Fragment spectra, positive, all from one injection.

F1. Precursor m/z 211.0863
over 50% at m/z 211.086 [C13H11N2O+ (precursor)].
20 to 50% at m/z 115.055 [C9H7+].
5 to 20% at m/z 86.096 140.051 168.070 169.075 [C11H9N2+] 193.075 [C13H9N2+].
up to 5% at m/z 70.065 170.081.
Assignment: [M+H]+ of C13H10N2O; a weak lead is 1-acetyl beta carboline, CC(=O)c1nccc2c1[nH]c1ccccc12 or something close to it. Confidence 0.56. RT 7.7 min.
Chance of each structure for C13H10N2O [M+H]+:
0.46 1-acetyl beta carboline, CC(=O)c1nccc2c1[nH]c1ccccc12
0.06 1-(1H-perimidin-2-yl)ethanone, CC(=O)C1=Nc2cccc3cccc(c23)N1
0.03 1-(9H-pyrido[3,4-b]indol-4-yl)ethanone, CC(=O)c1cncc2[nH]c3ccccc3c12
0.45 none of these

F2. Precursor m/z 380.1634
over 50% at m/z 380.164 [C26H22NO2+ (precursor)].
20 to 50% at m/z 103.053 [C8H7+] 232.112 [C17H14N+].
5 to 20% at m/z 79.055 [C6H7+] 107.049 [C7H7O+].
up to 5% at m/z 131.050 [C9H7O+].
Assignment: Likely formula C26H22NO2 ([M]+, ion C26H22NO2+). Confidence 0.74. RT 7.9 min.
Chance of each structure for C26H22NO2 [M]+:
0.07 O=C(O)C(Cc1ccccc1)[n+]1cc(-c2ccccc2)cc(-c2ccccc2)c1 (in silico)
0.05 O=C(O)C(Cc1ccccc1)[n+]1c(-c2ccccc2)cccc1-c1ccccc1 (in silico)
0.88 none of these

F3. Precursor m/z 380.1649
over 50% at m/z 380.163 [C26H22NO2+ (precursor)].
20 to 50% at m/z 103.054 [C8H7+] 232.112 [C17H14N+].
5 to 20% at m/z 79.054 [C6H7+] 107.049 [C7H7O+].
up to 5% at m/z 233.114.
Assignment: Likely formula C26H22NO2 ([M]+, ion C26H22NO2+). Confidence 0.73. RT 7.9 min.
Chance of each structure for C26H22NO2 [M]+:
0.07 O=C(O)C(Cc1ccccc1)[n+]1cc(-c2ccccc2)cc(-c2ccccc2)c1 (in silico)
0.05 O=C(O)C(Cc1ccccc1)[n+]1c(-c2ccccc2)cccc1-c1ccccc1 (in silico)
0.88 none of these

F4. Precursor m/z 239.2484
over 50% at m/z 239.248 [C15H31N2+ (precursor)].
20 to 50% at m/z 157.170 [C9H21N2+].
up to 5% at m/z 55.055 [C4H7+] 101.107 [C5H13N2+].
Assignment: Likely formula C15H30N2 ([M+H]+, ion C15H31N2+). Confidence 0.87. RT 8.0 min.
Chance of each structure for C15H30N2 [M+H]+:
0.18 CCCCN(C=NC1CCCCC1)CCCC (in silico)
0.82 none of these

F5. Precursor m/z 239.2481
over 50% at m/z 239.248 [C15H31N2+ (precursor)].
5 to 20% at m/z 157.170 [C9H21N2+].
up to 5% at m/z 83.083 101.108 [C5H13N2+] 158.172.
Assignment: Likely formula C15H30N2 ([M+H]+, ion C15H31N2+). Confidence 0.87. RT 8.0 min.
Chance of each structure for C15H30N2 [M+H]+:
0.18 CCCCN(C=NC1CCCCC1)CCCC (in silico)
0.82 none of these

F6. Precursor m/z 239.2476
over 50% at m/z 239.248 [C15H31N2+ (precursor)].
20 to 50% at m/z 157.170 [C9H21N2+].
up to 5% at m/z 55.054 101.108 [C5H13N2+] 158.172.
Assignment: Likely formula C15H30N2 ([M+H]+, ion C15H31N2+). Class: Organonitrogen compounds. Confidence 0.87. RT 8.0 min.
Chance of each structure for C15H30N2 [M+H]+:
0.18 CCCCN(C=NC1CCCCC1)CCCC (in silico)
0.82 none of these

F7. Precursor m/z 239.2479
over 50% at m/z 239.248 [C15H31N2+ (precursor)].
20 to 50% at m/z 157.170 [C9H21N2+].
up to 5% at m/z 55.054 101.108 [C5H13N2+] 130.159 158.173.
Assignment: Likely formula C15H30N2 ([M+H]+, ion C15H31N2+). Class: Organonitrogen compounds. Confidence 0.87. RT 8.0 min.
Chance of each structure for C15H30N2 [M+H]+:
0.18 CCCCN(C=NC1CCCCC1)CCCC (in silico)
0.82 none of these

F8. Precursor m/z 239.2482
over 50% at m/z 239.248 [C15H31N2+ (precursor)].
5 to 20% at m/z 157.170 [C9H21N2+].
up to 5% at m/z 55.055 101.108 [C5H13N2+] 130.158 [C8H20N+] 158.174.
Assignment: Likely formula C15H30N2 ([M+H]+, ion C15H31N2+). Class: Organonitrogen compounds. Confidence 0.87. RT 8.0 min.
Chance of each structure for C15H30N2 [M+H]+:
0.18 CCCCN(C=NC1CCCCC1)CCCC (in silico)
0.82 none of these

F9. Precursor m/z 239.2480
over 50% at m/z 239.248 [C15H31N2+ (precursor)].
5 to 20% at m/z 157.170 [C9H21N2+].
up to 5% at m/z 55.054 [C4H7+] 101.106 [C5H13N2+] 130.159 [C8H20N+] 158.173.
Assignment: Likely formula C15H30N2 ([M+H]+, ion C15H31N2+). Confidence 0.87. RT 8.0 min.
Chance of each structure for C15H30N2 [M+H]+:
0.18 CCCCN(C=NC1CCCCC1)CCCC (in silico)
0.82 none of these

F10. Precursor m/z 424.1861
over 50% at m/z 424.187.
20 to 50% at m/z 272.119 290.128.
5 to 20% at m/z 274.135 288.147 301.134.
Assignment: Ranked ion formulas (unconfirmed): C23H26N3O5+ (score 0.58, explains 100%). If right, neutral C23H25N3O5, [M+H]+. Under C23H26N3O5+: peaks explained: 301.134 C20H17N2O+, 290.128 C18H16N3O+. RT 8.1 min.

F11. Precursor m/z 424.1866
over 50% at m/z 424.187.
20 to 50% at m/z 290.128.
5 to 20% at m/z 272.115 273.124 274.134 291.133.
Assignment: Ranked ion formulas (unconfirmed): C23H26N3O5+ (score 0.60, explains 100%). If right, neutral C23H25N3O5, [M+H]+. Under C23H26N3O5+: peaks explained: 290.128 C18H16N3O+, 274.134 C18H16N3+, 273.124 C15H17N2O3+. RT 8.1 min.

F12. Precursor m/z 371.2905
over 50% at m/z 102.092 [C5H12NO+].
20 to 50% at m/z 109.101 [C8H13+] 335.269 [C20H35N2O2+].
5 to 20% at m/z 81.070 [C6H9+] 84.081 [C5H10N+] 123.115 196.135 214.146 227.173 353.275.
Assignment: Likely formula C20H38N2O4 ([M+H]+, ion C20H39N2O4+). Confidence 0.87. RT 8.4 min.

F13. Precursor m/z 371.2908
over 50% at m/z 102.092 [C5H12NO+].
20 to 50% at m/z 109.102 [C8H13+] 335.269 [C20H35N2O2+].
5 to 20% at m/z 81.070 [C6H9+] 84.080 [C5H10N+] 123.116 [C9H15+] 196.135 210.147 214.145 353.277.
Assignment: Likely formula C20H38N2O4 ([M+H]+, ion C20H39N2O4+). Confidence 0.88. RT 8.4 min.

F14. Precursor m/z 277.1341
over 50% at m/z 277.134 [C18H17N2O+ (precursor)].
5 to 20% at m/z 128.062 [C10H8+•] 129.069 156.083 183.093 [C12H11N2+] 201.105.
up to 5% at m/z 69.034 [C4H5O+] 154.067.
Assignment: Best ion formula, uncertain: C18H17N2O+. This scan alone may not settle the call. Confidence 0.88. RT 8.4 min.

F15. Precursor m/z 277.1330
over 50% at m/z 277.133 [C18H17N2O+ (precursor)].
5 to 20% at m/z 91.055 [C7H7+] 128.061 [C10H8+•] 129.070 [C10H9+] 154.067 156.080 [C11H10N+] 183.090 201.103 [C12H13N2O+].
up to 5% at m/z 172.079.
Assignment: The ion is C18H17N2O+. This scan alone may not settle the call. Confidence 0.92. RT 8.4 min.

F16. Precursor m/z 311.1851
over 50% at m/z 209.117 [C12H17O3+] 237.112 [C13H17O4+].
5 to 20% at m/z 111.044 [C6H7O2+] 238.116 255.124 [C13H19O5+].
up to 5% at m/z 57.070 [C4H9+] 83.048 [C5H7O+] 109.029 210.120 256.124.
Assignment: Likely formula C17H26O5 ([M+H]+, ion C17H27O5+). Confidence 0.81. RT 8.5 min.

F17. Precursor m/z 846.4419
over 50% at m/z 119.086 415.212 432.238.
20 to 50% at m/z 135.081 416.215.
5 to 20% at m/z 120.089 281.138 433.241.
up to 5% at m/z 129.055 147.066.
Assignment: Fragments with one fitting formula: 135.081 C9H11O+, 119.086 C9H11+. RT 8.8 min.

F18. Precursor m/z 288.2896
over 50% at m/z 288.289 [C17H38NO2+ (precursor)].
5 to 20% at m/z 106.087 [C4H12NO2+].
up to 5% at m/z 57.071 88.077.
Assignment: The ion is C17H38NO2+. Confidence 1.00. RT 8.8 min.
Chance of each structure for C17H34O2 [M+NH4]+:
0.30 Methyl hexadecanoate, CCCCCCCCCCCCCCCC(=O)OC
0.17 FA 17:0, CCCCCCCCCCCCCCCCC(=O)O
0.53 none of these

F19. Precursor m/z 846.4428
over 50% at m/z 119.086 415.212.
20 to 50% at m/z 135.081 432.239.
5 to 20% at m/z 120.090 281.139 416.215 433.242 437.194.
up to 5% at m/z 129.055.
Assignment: Fragments with one fitting formula: 135.081 C9H11O+, 119.086 C9H11+. RT 8.8 min.

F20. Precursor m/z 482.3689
over 50% at m/z 157.123 [C9H17O2+].
20 to 50% at m/z 99.081 [C6H11O+].
5 to 20% at m/z 57.033 [C3H5O+] 115.077 117.090 [C6H13O2+] 158.125 175.131 215.166 [C15H21N+•] 233.175 [C12H25O4+].
Assignment: Likely formula C24H48O8 ([M+NH4]+, ion C24H52NO8+). Class: Organooxygen compounds. Confidence 0.83. RT 8.9 min.
Chance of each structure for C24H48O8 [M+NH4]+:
0.18 C=CCOCC(C)OCC(C)OCC(C)OCC(C)OCC(C)OCC(C)OCC(C)O (in silico)
0.03 C=CCOC(C)COC(C)COC(C)COC(C)COC(C)COC(C)COC(C)CO (in silico)
0.79 none of these

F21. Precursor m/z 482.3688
over 50% at m/z 157.122 [C9H17O2+].
20 to 50% at m/z 99.081 [C6H11O+].
5 to 20% at m/z 57.034 [C3H5O+] 115.078 117.092 158.126 215.165 [C12H23O3+].
up to 5% at m/z 335.232.
Assignment: Likely formula C24H48O8 ([M+NH4]+, ion C24H52NO8+). Confidence 0.83. RT 8.9 min.
Chance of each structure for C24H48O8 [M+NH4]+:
0.18 C=CCOCC(C)OCC(C)OCC(C)OCC(C)OCC(C)OCC(C)OCC(C)O (in silico)
0.03 C=CCOC(C)COC(C)COC(C)COC(C)COC(C)COC(C)COC(C)CO (in silico)
0.79 none of these

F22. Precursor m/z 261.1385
over 50% at m/z 261.138 [C18H17N2+ (precursor)].
20 to 50% at m/z 128.062 [C10H8+•] 183.092 [C12H11N2+].
5 to 20% at m/z 129.069 [C10H9+] 156.082.
up to 5% at m/z 91.054 [C7H7+] 127.054 [C10H7+] 154.065 [C11H8N+] 155.070 201.103.
Assignment: [M+H]+ of C18H16N2; a weak lead is 2,5-dibenzylpyrazine, c1ccc(Cc2cnc(Cc3ccccc3)cn2)cc1 or something close to it. Confidence 0.58. RT 9.0 min.
Chance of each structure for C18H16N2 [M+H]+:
0.37 2,5-dibenzylpyrazine, c1ccc(Cc2cnc(Cc3ccccc3)cn2)cc1
0.04 4,6-dibenzylpyrimidine, c1ccc(Cc2cc(Cc3ccccc3)ncn2)cc1
0.59 none of these

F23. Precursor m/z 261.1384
over 50% at m/z 261.139 [C18H17N2+ (precursor)].
20 to 50% at m/z 183.092 [C12H11N2+].
5 to 20% at m/z 128.062 [C10H8+•] 129.069 [C10H9+] 156.081 [C11H10N+] 201.102.
up to 5% at m/z 91.055 [C7H7+] 117.057 154.065 [C11H8N+] 155.065.
Assignment: [M+H]+ of C18H16N2; a weak lead is 2,5-dibenzylpyrazine, c1ccc(Cc2cnc(Cc3ccccc3)cn2)cc1 or something close to it. Confidence 0.58. RT 9.0 min.
Chance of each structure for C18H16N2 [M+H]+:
0.37 2,5-dibenzylpyrazine, c1ccc(Cc2cnc(Cc3ccccc3)cn2)cc1
0.04 4,6-dibenzylpyrimidine, c1ccc(Cc2cc(Cc3ccccc3)ncn2)cc1
0.59 none of these

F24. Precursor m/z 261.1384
over 50% at m/z 261.139 [C18H17N2+ (precursor)].
20 to 50% at m/z 128.062 [C10H8+•] 183.092 [C12H11N2+].
5 to 20% at m/z 129.070 [C10H9+] 154.065 [C11H8N+] 156.081 [C11H10N+] 201.103.
up to 5% at m/z 91.055 [C7H7+] 117.058 155.062.
Assignment: [M+H]+ of C18H16N2; a weak lead is 2,5-dibenzylpyrazine, c1ccc(Cc2cnc(Cc3ccccc3)cn2)cc1 or something close to it. Confidence 0.58. RT 9.0 min.
Chance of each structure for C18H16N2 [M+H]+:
0.37 2,5-dibenzylpyrazine, c1ccc(Cc2cnc(Cc3ccccc3)cn2)cc1
0.04 4,6-dibenzylpyrimidine, c1ccc(Cc2cc(Cc3ccccc3)ncn2)cc1
0.59 none of these

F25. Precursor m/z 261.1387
over 50% at m/z 261.138 [C18H17N2+ (precursor)].
20 to 50% at m/z 128.062 [C10H8+•] 183.091 [C12H11N2+].
5 to 20% at m/z 129.070 [C10H9+] 154.064 [C11H8N+] 156.081 [C11H10N+] 201.102.
up to 5% at m/z 91.055 [C7H7+] 117.058 155.062.
Assignment: [M+H]+ of C18H16N2; a weak lead is 2,5-dibenzylpyrazine, c1ccc(Cc2cnc(Cc3ccccc3)cn2)cc1 or something close to it. Confidence 0.58. RT 9.0 min.
Chance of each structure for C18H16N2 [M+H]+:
0.37 2,5-dibenzylpyrazine, c1ccc(Cc2cnc(Cc3ccccc3)cn2)cc1
0.04 4,6-dibenzylpyrimidine, c1ccc(Cc2cc(Cc3ccccc3)ncn2)cc1
0.59 none of these

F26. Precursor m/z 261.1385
over 50% at m/z 261.138 [C18H17N2+ (precursor)].
20 to 50% at m/z 183.092 [C12H11N2+].
5 to 20% at m/z 128.062 [C10H8+•] 129.070 [C10H9+] 154.065 [C11H8N+] 156.081 [C11H10N+].
up to 5% at m/z 91.055 [C7H7+] 117.057 [C8H7N+•] 155.065 201.102.
Assignment: [M+H]+ of C18H16N2; a weak lead is 2,5-dibenzylpyrazine, c1ccc(Cc2cnc(Cc3ccccc3)cn2)cc1 or something close to it. Confidence 0.58. RT 9.0 min.
Chance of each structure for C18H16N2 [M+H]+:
0.37 2,5-dibenzylpyrazine, c1ccc(Cc2cnc(Cc3ccccc3)cn2)cc1
0.04 4,6-dibenzylpyrimidine, c1ccc(Cc2cc(Cc3ccccc3)ncn2)cc1
0.59 none of these

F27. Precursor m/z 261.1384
over 50% at m/z 261.138 [C18H17N2+ (precursor)].
20 to 50% at m/z 183.091 [C12H11N2+].
5 to 20% at m/z 128.063 129.069 [C10H9+] 130.067 156.082 201.103.
up to 5% at m/z 103.055 [C8H7+] 154.068 155.062.
Assignment: Likely formula C18H16N2 ([M+H]+, ion C18H17N2+). This scan alone may not settle the call. Confidence 0.93. RT 9.0 min.

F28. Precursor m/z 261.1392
over 50% at m/z 261.139 [C18H17N2+ (precursor)].
20 to 50% at m/z 183.091 [C12H11N2+].
5 to 20% at m/z 128.062 [C10H8+•] 129.070 [C10H9+] 156.081 [C11H10N+] 201.101.
up to 5% at m/z 91.055 [C7H7+] 115.057 154.066 [C11H8N+] 184.096.
Assignment: [M+H]+ of C18H16N2; a weak lead is 2,5-dibenzylpyrazine, c1ccc(Cc2cnc(Cc3ccccc3)cn2)cc1 or something close to it. Confidence 0.58. RT 9.0 min.
Chance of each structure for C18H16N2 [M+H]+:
0.37 2,5-dibenzylpyrazine, c1ccc(Cc2cnc(Cc3ccccc3)cn2)cc1
0.04 4,6-dibenzylpyrimidine, c1ccc(Cc2cc(Cc3ccccc3)ncn2)cc1
0.59 none of these

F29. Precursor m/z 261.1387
over 50% at m/z 261.139 [C18H17N2+ (precursor)].
20 to 50% at m/z 183.092 [C12H11N2+].
5 to 20% at m/z 117.060 128.063 [C10H8+•] 129.070 [C10H9+] 154.066 155.062 156.082 201.099.
up to 5% at m/z 96.045.
Assignment: Likely formula C18H16N2 ([M+H]+, ion C18H17N2+). This scan alone may not settle the call. Confidence 0.93. RT 9.1 min.

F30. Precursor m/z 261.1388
over 50% at m/z 261.138 [C18H17N2+ (precursor)].
5 to 20% at m/z 115.054 [C9H7+] 128.061 183.092 [C12H11N2+].
up to 5% at m/z 91.054 [C7H7+] 117.059 129.068 157.085.
Assignment: [M+H]+ of C18H16N2; a weak lead is 2,5-dibenzylpyrazine, c1ccc(Cc2cnc(Cc3ccccc3)cn2)cc1 or something close to it. Confidence 0.55. RT 9.1 min.
Chance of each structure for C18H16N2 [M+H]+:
0.35 2,5-dibenzylpyrazine, c1ccc(Cc2cnc(Cc3ccccc3)cn2)cc1
0.04 4,6-dibenzylpyrimidine, c1ccc(Cc2cc(Cc3ccccc3)ncn2)cc1
0.61 none of these

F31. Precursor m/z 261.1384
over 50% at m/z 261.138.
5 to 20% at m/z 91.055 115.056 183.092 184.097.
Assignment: Likely formula C18H16N2 ([M+H]+, ion C18H17N2+). RT 9.1 min.

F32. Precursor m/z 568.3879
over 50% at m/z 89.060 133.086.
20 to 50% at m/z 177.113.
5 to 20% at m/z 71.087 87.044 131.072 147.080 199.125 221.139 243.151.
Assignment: Fragments with one fitting formula: 133.086 C6H13O3+, 89.060 C4H9O2+, 87.044 C4H7O2+. RT 9.5 min.

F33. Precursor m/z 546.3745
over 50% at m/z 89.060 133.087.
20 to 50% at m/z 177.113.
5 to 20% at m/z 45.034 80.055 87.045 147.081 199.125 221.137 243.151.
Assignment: Fragments with one fitting formula: 89.060 C4H9O2+, 87.045 C4H7O2+, 45.034 C2H5O+. RT 9.5 min.

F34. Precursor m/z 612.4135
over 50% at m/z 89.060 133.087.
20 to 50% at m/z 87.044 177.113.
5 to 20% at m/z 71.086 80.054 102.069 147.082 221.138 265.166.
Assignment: Fragments with one fitting formula: 133.087 C6H13O3+, 89.060 C4H9O2+, 87.044 C4H7O2+, 71.086 C5H11+. RT 9.5 min.

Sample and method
Species: Streptomyces sp. BRA-346
Acquired on: ESI-qQTOF Impact II
Medium: TSB
Extract: ethyl acetate crude extract
Method: positive mode UPLC-MS/MS
Study: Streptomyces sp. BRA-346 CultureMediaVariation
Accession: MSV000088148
